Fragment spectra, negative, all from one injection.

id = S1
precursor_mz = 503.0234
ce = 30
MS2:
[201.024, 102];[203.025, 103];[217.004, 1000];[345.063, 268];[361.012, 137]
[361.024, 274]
Candidate ion formulas, none certain: C18H16O15P- (score 0.40, explains 100%). Observed at 4.5 min.

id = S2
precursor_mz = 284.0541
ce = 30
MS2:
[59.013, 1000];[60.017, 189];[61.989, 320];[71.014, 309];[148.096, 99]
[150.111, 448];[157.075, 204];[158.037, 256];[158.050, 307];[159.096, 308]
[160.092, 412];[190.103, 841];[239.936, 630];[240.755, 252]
Fragments with one fitting formula: 148.096 C6H14NO3-, 71.014 C3H3O2-, 59.013 C2H3O2-. Observed at 4.5 min.

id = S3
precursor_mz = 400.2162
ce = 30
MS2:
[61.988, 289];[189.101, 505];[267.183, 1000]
Tentative composition C17H30N5O6-. A better scan would help confirm this. Observed at 4.6 min.

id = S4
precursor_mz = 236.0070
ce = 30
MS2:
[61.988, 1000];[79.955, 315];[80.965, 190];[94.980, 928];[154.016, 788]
Candidate ion formulas, none certain: C7H10NO4S2- (score 0.22, explains 85%); C5H7N3O6P- (score 0.11, explains 74%). Observed at 4.7 min.

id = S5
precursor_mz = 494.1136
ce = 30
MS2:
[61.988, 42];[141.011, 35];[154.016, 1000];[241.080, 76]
Candidate ion formulas, none certain: C22H24NO10S- (score 0.18, explains 100%). Observed at 4.7 min.

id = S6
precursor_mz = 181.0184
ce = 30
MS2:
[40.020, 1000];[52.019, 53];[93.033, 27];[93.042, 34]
Candidate ion formulas, none certain: C6H5N4OS- (score 0.76, explains 84%); C8H6ClN2O- (score 0.21, explains 84%). The first would be C6H6N4OS as [M-H]-. Under C6H5N4OS-: peaks explained: 52.019 C3H2N-, 40.020 C2H2N-. Observed at 4.7 min.

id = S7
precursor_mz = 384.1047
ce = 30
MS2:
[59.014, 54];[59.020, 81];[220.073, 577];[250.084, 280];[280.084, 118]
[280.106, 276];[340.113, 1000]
Candidate ion formulas, none certain: C13H23NO10P- (score 0.50, explains 93%); C15H18N3O9- (score 0.39, explains 93%). The first would be C13H24NO10P as [M-H]-. Under C13H23NO10P-: assigned ions: 340.113 C12H23NO8P-, 280.084 C13H14NO6-, 250.084 C9H17NO5P-, 220.073 C8H15NO4P-, 59.014 C2H3O2-. Precursor loses CO2 to 340.113. Observed at 4.7 min.

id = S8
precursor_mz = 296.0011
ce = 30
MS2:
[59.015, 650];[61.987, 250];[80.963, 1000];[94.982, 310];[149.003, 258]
Candidate ion formulas, none certain: C9H11ClNO6S- (score 0.12, explains 100%). Fragments with one fitting formula: 59.015 C2H3O2-. The spectrum may be mixed. Observed at 4.8 min.

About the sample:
MS platform: ABI Sciex 6600 TripleTOF
Study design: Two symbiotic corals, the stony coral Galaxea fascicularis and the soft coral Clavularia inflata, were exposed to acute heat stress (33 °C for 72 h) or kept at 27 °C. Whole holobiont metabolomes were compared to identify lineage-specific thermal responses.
This injection: method: HILIC, negative mode; run type: pooled QC; material: Holobiont; sample source: holobiont; chromatography: HILIC; ACQUITY UPLC BEH Amide (100 x 2.1mm,1.7um)
Dataset: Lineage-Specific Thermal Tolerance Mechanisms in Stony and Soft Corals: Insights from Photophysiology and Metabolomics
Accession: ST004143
